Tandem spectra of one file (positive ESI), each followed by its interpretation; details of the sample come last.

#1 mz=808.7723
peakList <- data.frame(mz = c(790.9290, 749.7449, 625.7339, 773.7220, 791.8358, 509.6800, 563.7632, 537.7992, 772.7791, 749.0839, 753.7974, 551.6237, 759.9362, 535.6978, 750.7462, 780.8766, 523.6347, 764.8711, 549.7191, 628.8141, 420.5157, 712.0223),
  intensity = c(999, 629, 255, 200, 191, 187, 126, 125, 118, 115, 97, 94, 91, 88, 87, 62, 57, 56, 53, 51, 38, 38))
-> Best ion formula, uncertain: C51H102NO5+. Retention 4322 s.

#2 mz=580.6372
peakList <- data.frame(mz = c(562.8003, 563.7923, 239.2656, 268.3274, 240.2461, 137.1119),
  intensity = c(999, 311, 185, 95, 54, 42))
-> Reads as inorganic or metal-containing ion. This scan alone may not settle the call. (p = 0.78). Retention 4337 s.

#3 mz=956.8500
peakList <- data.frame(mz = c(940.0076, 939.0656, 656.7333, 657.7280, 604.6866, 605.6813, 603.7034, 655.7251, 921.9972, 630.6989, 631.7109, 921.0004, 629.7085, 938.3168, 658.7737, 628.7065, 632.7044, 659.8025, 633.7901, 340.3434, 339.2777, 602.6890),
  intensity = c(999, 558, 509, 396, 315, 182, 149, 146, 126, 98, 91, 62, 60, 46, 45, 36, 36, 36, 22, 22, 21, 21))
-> Best ion formula, uncertain: C61H112NO6+. The selected precursor is its M+2 isotope peak. Retention 4316 s.

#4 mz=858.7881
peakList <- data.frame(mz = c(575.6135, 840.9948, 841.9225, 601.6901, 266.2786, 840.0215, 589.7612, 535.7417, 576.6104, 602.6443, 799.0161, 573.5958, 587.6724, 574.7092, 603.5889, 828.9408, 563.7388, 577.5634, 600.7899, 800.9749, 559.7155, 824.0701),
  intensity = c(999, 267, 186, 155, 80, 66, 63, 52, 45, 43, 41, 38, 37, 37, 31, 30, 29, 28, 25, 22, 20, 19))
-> Best ion formula, uncertain: C55H104NO5+. (p = 0.64). Retention 4314 s.
Assigned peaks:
575.6135 C40H79O+

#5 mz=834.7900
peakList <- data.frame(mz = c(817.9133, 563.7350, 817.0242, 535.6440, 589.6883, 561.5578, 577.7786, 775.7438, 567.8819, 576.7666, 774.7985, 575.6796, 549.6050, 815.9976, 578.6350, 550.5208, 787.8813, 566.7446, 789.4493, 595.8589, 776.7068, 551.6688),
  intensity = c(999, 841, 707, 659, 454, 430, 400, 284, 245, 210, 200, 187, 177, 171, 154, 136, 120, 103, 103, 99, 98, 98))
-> Best ion formula, uncertain: C53H104NO5+. This scan alone may not settle the call. Retention 4323 s.

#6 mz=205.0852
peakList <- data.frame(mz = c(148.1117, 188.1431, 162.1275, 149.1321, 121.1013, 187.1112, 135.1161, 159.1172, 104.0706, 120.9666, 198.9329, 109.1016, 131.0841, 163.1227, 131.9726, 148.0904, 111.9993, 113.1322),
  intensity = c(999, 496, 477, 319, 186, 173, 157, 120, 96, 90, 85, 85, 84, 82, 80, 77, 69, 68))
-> By mass alone: 121.1013 C9H13+, 109.1016 C8H13+. No formula scored well. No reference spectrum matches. Retention 4325 s.

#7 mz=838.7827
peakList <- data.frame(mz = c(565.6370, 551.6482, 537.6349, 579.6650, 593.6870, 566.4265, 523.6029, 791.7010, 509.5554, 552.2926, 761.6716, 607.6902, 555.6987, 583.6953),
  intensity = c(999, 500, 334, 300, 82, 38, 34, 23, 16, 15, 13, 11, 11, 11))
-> Best ion formula, uncertain: C52H104NO6+. Retention 4315 s.

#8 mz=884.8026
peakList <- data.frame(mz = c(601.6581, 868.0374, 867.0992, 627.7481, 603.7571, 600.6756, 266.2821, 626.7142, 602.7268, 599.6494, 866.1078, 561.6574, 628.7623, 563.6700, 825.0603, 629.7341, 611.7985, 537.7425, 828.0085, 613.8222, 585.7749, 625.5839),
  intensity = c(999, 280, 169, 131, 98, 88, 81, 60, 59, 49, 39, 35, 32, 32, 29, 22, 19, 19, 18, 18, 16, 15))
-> Best ion formula, uncertain: C57H106NO5+. Another ion of the same compound would help confirm this. Retention 4320 s.

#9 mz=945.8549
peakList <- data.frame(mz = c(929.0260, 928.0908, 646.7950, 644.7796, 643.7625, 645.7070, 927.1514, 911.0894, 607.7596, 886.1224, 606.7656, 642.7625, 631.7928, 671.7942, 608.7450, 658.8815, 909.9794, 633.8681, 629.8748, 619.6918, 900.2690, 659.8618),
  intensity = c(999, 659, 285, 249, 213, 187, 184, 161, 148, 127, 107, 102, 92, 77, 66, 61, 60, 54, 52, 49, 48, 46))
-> Best ion formula, uncertain: C59H113N2O6+. Another ion of the same compound would help confirm this. Retention 4334 s.

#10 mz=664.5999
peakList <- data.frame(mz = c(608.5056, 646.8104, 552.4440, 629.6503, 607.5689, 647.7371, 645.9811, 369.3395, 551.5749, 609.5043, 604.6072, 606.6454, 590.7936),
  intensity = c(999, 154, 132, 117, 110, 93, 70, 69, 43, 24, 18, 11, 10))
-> Reads as inorganic or metal-containing ion. (p = 0.65). Retention 4340 s.

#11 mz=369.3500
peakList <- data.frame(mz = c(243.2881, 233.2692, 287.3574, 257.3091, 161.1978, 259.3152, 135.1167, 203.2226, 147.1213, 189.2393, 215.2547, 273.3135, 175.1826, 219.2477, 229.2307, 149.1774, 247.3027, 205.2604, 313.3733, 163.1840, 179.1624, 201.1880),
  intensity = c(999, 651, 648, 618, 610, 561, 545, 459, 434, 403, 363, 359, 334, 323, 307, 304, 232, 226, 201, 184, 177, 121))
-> Composition C27H45+; not identified further. This scan alone may not settle the call. Much of the strong signal is not assigned to this ion. Retention 4330 s.

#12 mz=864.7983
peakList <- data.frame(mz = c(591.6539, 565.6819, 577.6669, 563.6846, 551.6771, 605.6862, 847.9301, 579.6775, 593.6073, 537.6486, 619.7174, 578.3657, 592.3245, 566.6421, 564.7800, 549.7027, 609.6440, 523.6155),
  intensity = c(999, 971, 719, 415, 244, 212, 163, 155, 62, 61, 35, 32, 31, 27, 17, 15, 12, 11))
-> Composition C54H106NO6+; not identified further. This scan alone may not settle the call. Retention 4314 s.

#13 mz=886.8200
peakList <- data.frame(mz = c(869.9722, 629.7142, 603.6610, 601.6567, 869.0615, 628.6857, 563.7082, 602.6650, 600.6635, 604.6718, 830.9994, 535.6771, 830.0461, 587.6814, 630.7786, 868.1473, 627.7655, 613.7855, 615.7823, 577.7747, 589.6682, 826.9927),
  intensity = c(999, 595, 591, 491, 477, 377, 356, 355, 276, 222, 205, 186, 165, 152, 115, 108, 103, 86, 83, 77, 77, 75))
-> Best ion formula, uncertain: C57H108NO5+. This scan alone may not settle the call. Retention 4341 s.

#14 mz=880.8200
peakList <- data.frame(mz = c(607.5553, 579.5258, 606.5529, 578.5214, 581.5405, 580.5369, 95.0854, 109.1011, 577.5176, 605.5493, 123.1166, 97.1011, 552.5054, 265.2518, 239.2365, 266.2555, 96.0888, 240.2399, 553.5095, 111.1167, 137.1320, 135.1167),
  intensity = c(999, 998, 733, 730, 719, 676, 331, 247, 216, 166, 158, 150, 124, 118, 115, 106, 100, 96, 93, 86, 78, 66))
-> By mass alone: 137.1320 C10H17+, 135.1167 C10H15+, 123.1166 C9H15+, 111.1167 C8H15+, 109.1011 C8H13+, 97.1011 C7H13+, 95.0854 C7H11+. No formula scored well. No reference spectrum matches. Retention 4332 s.

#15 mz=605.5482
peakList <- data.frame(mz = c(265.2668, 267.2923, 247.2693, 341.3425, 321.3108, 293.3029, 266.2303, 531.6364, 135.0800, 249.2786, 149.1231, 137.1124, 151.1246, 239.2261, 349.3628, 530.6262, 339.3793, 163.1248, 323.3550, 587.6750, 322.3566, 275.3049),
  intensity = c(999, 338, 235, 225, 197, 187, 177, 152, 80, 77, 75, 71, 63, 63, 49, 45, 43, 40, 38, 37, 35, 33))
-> Best ion formula, uncertain: C39H73O4+. Retention 4336 s.

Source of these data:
Organism: Homo sapiens
MS platform: LTQ Orbitrap Velos
Preparation in this study: MPLEx chloroform/methanol extraction; lipid (organic) phase analysed by LC-MS/MS on LTQ Orbitrap Velos, positive mode, HSS T3 column.
Material: primary human airway epithelial cells
Time: 0 h
Treatment: icMERS-CoV infection
Extract: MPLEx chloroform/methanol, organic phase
Method: lipidomics, positive mode, LTQ Orbitrap Velos, HSS T3 column
Study: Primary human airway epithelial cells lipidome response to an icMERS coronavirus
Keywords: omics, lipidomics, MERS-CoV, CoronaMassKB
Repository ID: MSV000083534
